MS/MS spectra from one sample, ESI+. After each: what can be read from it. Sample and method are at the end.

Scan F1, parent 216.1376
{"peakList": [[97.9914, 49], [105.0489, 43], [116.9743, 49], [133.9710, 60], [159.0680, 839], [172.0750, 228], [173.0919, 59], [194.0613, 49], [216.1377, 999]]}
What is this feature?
Best ion formula, uncertain: C14H18NO+. Retention time: 4.2 min.
Fragment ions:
- 159.0680 C10H9NO+•
- 172.0750 C11H10NO+ loss of C3H8
- 216.1377 C14H18NO+ precursor
Possible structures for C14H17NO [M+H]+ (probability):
- Pseudane V, CCCCCc1cc(=O)c2ccccc2[nH]1 0.43
- none of these 0.57

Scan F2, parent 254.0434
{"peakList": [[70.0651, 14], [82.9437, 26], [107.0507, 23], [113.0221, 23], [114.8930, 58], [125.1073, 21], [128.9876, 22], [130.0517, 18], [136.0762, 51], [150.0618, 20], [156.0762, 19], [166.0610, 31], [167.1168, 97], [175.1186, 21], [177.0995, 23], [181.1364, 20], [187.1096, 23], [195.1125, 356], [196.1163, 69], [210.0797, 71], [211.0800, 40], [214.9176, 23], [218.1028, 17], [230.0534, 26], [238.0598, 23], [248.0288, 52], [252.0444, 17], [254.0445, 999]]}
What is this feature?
Small ions: 156.0762 C6H10N3O2+. Retention time: 0.3 min.

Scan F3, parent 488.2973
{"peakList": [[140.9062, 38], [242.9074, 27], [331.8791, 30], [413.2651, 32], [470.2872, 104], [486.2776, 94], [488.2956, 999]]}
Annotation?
[M+Na]+ of C26H43NO6; a weak lead is glycocholic acid, CC(CCC(=O)NCC(=O)O)C1CCC2C3C(O)CC4CC(O)CCC4(C)C3CC(O)C12C or something close to it. Retention time: 4.7 min.

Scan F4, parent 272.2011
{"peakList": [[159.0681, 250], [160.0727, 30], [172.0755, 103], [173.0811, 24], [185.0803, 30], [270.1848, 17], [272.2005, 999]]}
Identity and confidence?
Tentatively 2-Nonylquinolin-4(1h)-One, CCCCCCCCCc1cc(=O)c2ccccc2[nH]1 (C18H25NO, [M+H]+). Class: Quinolines and derivatives. Retention time: 6.1 min.
Fragment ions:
- 159.0681 C10H9NO+•
- 172.0755 C11H10NO+ loss of C7H16
- 272.2005 C18H26NO+ precursor
Possible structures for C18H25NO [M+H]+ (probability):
- 2-Nonylquinolin-4(1h)-One, CCCCCCCCCc1cc(=O)c2ccccc2[nH]1 0.64
- 3-methyl-2-octyl-1H-quinolin-4-one, CCCCCCCCc1[nH]c2ccccc2c(=O)c1C 0.04
- none of these 0.32

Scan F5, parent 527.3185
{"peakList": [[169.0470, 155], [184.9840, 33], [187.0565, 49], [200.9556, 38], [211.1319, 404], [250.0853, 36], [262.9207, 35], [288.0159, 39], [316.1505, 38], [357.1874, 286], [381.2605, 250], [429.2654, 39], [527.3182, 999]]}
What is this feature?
[M+Na]+ of C26H48O9; probably Rha-C10-C10, CCCCCCCC(CC(=O)O)OC(=O)CC(CCCCCCC)OC1OC(C)C(O)C(O)C1O or a near isomer. Class: Fatty Acyls. Retention time: 7.3 min.
Fragment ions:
- 169.0470 C6H10NaO4+
- 187.0565 C6H12NaO5+
- 211.1319 C12H19O3+
- 357.1874 C16H30NaO7+ loss of C10H18O2
- 381.2605 C20H38NaO5+ loss of C6H10O4
- 527.3182 C26H48NaO9+ precursor
Possible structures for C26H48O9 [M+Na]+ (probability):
- Rha-C10-C10, CCCCCCCC(CC(=O)O)OC(=O)CC(CCCCCCC)OC1OC(C)C(O)C(O)C1O 0.78
- none of these 0.22

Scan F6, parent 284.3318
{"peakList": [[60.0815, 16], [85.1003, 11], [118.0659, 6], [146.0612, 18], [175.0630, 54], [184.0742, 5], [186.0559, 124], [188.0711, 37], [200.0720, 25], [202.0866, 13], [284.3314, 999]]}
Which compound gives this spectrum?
Best ion formula, uncertain: C19H42N+. Retention time: 6.7 min.

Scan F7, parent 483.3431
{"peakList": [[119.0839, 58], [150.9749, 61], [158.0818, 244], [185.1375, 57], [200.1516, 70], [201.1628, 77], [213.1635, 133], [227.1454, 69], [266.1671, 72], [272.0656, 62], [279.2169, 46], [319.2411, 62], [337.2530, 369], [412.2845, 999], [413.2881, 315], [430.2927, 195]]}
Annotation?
Tentatively glycocholic acid, CC(CCC(=O)NCC(=O)O)C1CCC2C3C(O)CC4CC(O)CCC4(C)C3CC(O)C12C (C26H43NO6, [M+NH4]+). Class: Steroids and steroid derivatives. Retention time: 4.8 min.
Fragment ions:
- 158.0818 C7H12NO3+
- 201.1628 C15H21+
- 213.1635 C16H21+
- 279.2169 C14H31O5+
- 319.2411 C24H31+ loss of C2H16N2O6
- 337.2530 C24H33O+ loss of C2H14N2O5
- 412.2845 C26H38NO3+ loss of H9NO3
Possible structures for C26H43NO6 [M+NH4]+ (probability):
- glycocholic acid, CC(CCC(=O)NCC(=O)O)C1CCC2C3C(O)CC4CC(O)CCC4(C)C3CC(O)C12C 0.65
- CC(CCC(=O)NCC(=O)O)C1CCC2C3(O)CCC4CC(O)CCC4(C)C3CC(O)C12C 0.04
- glycohyocholic acid, CC(CCC(=O)NCC(=O)O)C1CCC2C3C(O)C(O)C4CC(O)CCC4(C)C3CCC12C 0.03
- none of these 0.28

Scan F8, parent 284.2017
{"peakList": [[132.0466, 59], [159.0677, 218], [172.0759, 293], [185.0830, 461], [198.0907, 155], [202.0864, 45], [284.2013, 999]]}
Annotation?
Ion C19H26NO+, likely [M+H]+ of C19H25NO; structure open. Class: Quinolines and derivatives. Retention time: 6.6 min.
Fragment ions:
- 159.0677 C10H9NO+•
- 172.0759 C11H10NO+ loss of C8H16
- 185.0830 C12H11NO+•
- 198.0907 C13H12NO+ loss of C6H14
- 284.2013 C19H26NO+ precursor
Possible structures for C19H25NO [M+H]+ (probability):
- CCCCCCCCC=Cc1cc(=O)c2ccccc2[nH]1 (in silico) 0.15
- 3-methyl-2-[(E)-non-1-enyl]-1H-quinolin-4-one, CCCCCCCC=Cc1[nH]c2ccccc2c(=O)c1C 0.06
- none of these 0.79

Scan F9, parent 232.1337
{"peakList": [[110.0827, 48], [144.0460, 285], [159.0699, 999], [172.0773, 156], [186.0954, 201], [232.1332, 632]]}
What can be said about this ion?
Best ion formula, uncertain: C14H18NO2+. A better scan would help confirm this. Much of the strong signal is not assigned to this ion. Retention time: 4.3 min.

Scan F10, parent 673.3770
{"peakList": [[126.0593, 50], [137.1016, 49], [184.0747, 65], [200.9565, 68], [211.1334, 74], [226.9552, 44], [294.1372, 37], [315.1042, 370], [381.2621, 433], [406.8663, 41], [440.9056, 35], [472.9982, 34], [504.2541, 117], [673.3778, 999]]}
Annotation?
Best ion formula, uncertain: C32H58NaO13+. Retention time: 6.7 min.
Fragment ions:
- 211.1334 C12H19O3+
- 315.1042 C12H20NaO8+
- 381.2621 C22H37O5+
- 673.3778 C32H58NaO13+ precursor
Possible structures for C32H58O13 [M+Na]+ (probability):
- CCCCCCCC(CC(=O)O)OC(=O)CC(CCCCCCC)OC1OC(C)C(O)C(OC2OC(C)C(O)C(O)C2O)C1O 0.10
- Rha-Rha-C10-C10, CCCCCCCC(CC(=O)O)OC(=O)CC(CCCCCCC)OC1OC(C)C(O)C(O)C1OC1OC(C)C(O)C(O)C1O 0.10
- CCCCCCCCC(O)C(=O)C(C(=O)OC1OC(C)C(O)C(O)C1OC1OC(C)C(O)C(O)C1O)C(O)CCCCCCC 0.03
- CCCCCCCC(CC(=O)O)OC(=O)CC(CCCCCCC)OC1OC(C)C(O)C(O)C1(O)C1OC(C)C(O)C(O)C1O 0.03
- none of these 0.74

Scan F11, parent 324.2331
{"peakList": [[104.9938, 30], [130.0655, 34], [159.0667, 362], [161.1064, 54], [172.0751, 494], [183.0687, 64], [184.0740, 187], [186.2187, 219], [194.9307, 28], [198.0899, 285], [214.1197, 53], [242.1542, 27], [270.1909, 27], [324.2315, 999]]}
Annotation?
Small ions: 130.0655 C9H8N+. Retention time: 7.3 min.

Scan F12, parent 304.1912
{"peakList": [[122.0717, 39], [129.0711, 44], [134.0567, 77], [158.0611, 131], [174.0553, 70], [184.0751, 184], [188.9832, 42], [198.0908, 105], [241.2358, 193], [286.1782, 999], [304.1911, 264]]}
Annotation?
The ion is C18H26NO3+. A better scan would help confirm this. Retention time: 5.3 min.

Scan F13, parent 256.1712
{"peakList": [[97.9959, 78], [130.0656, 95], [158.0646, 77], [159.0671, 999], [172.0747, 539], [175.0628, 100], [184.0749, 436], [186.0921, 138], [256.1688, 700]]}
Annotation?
Probably not a sample metabolite as such: calcium adduct ion, CaC13H28O2+. A better scan would help confirm this. Retention time: 5.7 min.

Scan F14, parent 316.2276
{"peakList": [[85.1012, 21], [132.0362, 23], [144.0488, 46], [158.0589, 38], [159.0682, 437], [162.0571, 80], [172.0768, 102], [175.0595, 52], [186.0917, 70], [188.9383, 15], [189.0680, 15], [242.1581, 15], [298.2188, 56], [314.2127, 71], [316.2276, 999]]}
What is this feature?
Best ion formula, uncertain: C20H30NO2+. This ion alone may not settle the call. Retention time: 6.9 min.
Fragment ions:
- 85.1012 C6H13+
- 158.0589 C10H8NO+ loss of C10H22O
- 159.0682 C10H9NO+•
- 186.0917 C12H12NO+ loss of C8H18O
- 316.2276 C20H30NO2+ precursor

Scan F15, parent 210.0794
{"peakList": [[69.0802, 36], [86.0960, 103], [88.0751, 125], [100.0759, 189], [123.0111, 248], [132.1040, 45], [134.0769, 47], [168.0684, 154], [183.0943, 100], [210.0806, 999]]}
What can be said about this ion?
[M+H]+ of C7H15NO4S; a weak lead is 3[N-Morpholino]propane sulfonic acid, O=S(=O)(O)CCCN1CCOCC1 or something close to it. Class: Organic sulfonic acids and derivatives. Retention time: 1.6 min.
Fragment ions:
- 86.0960 C5H12N+ loss of C2H4O4S
- 88.0751 C4H10NO+ loss of C3H6O3S
- 100.0759 C5H10NO+ loss of C2H6O3S
- 123.0111 C3H7O3S+ loss of C4H9NO
- 168.0684 C5H14NO3S+ loss of C2H2O
- 210.0806 C7H16NO4S+ precursor
Possible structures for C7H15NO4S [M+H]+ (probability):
- 3[N-Morpholino]propane sulfonic acid, O=S(=O)(O)CCCN1CCOCC1 0.46
- CC(=O)[N+](C)(C)CCCS(=O)(=O)[O-] (in silico) 0.07
- CCN(CCCS(=O)(=O)O)C(C)=O (in silico) 0.04
- none of these 0.43

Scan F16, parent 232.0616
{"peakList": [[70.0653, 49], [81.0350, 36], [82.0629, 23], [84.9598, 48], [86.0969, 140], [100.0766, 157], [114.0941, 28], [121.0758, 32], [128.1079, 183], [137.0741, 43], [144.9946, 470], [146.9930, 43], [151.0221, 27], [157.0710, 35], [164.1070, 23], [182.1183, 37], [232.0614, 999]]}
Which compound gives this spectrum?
[M+Na]+ of C7H15NO4S: 3[N-Morpholino]propane sulfonic acid, O=S(=O)(O)CCCN1CCOCC1. Class: Oxazinanes. A better scan would help confirm this. Retention time: 0.3 min.
Fragment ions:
- 70.0653 C4H8N+ loss of C3H7NaO4S
- 82.0629 C3H9NNa+ loss of C4H6O4S
- 86.0969 C5H12N+ loss of C2H3NaO4S
- 144.9946 C5H5O3S+ loss of C2H10NNaO
- 232.0614 C7H15NNaO4S+ precursor
Possible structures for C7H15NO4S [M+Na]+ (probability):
- 3[N-Morpholino]propane sulfonic acid, O=S(=O)(O)CCCN1CCOCC1 0.91
- none of these 0.09

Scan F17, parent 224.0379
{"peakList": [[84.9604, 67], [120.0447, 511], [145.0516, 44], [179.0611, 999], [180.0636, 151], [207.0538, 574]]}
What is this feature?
The ion is C10H10NO3S+. A better scan would help confirm this. Much of the strong signal is not assigned to this ion. Retention time: 4.0 min.

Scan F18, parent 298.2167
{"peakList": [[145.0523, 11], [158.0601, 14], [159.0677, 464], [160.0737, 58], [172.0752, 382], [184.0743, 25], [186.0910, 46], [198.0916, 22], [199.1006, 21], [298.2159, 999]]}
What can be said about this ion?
[M+H]+ of C20H27NO; a weak lead is CCCCCCCCC=CCc1cc(=O)c2ccccc2[nH]1 or something close to it. Class: Quinolines and derivatives. Retention time: 6.5 min.
Fragment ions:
- 159.0677 C10H9NO+•
- 172.0752 C11H10NO+ loss of C9H18
- 186.0910 C12H12NO+ loss of C8H16
- 198.0916 C13H12NO+ loss of C7H16
- 298.2159 C20H28NO+ precursor
Possible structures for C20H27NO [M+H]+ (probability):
- CCCCCCCCC=CCc1cc(=O)c2ccccc2[nH]1 0.52
- 2-[(E)-dec-1-enyl]-1-methylquinolin-4-one, CCCCCCCCC=Cc1cc(=O)c2ccccc2n1C 0.06
- 2-octyl-1-prop-1-enylquinolin-4-one, CC=Cn1c(CCCCCCCC)cc(=O)c2ccccc21 0.04
- none of these 0.38

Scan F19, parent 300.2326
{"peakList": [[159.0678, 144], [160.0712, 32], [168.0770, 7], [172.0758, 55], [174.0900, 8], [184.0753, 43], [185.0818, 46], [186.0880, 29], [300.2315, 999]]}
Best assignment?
[M+H]+ of C20H29NO; a weak lead is 2-Undecyl-4(1H)-quinolinone, CCCCCCCCCCCc1cc(=O)c2ccccc2[nH]1 or something close to it. Class: Quinolines and derivatives. Retention time: 7.0 min.
Fragment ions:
- 159.0678 C10H9NO+•
- 172.0758 C11H10NO+ loss of C9H20
- 300.2315 C20H30NO+ precursor
Possible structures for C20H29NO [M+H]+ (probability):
- 2-Undecyl-4(1H)-quinolinone, CCCCCCCCCCCc1cc(=O)c2ccccc2[nH]1 0.67
- none of these 0.33

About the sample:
Organism: Pseudomonas aeruginosa
MS platform: impact HD
Medium: dialyzed bovine submaxillary mucin SCFM2 artificial sputum medium
Origin: laboratory strain
Strain: PA14
Time: 48 h
Extract: ethyl acetate:methanol 1:1
Study: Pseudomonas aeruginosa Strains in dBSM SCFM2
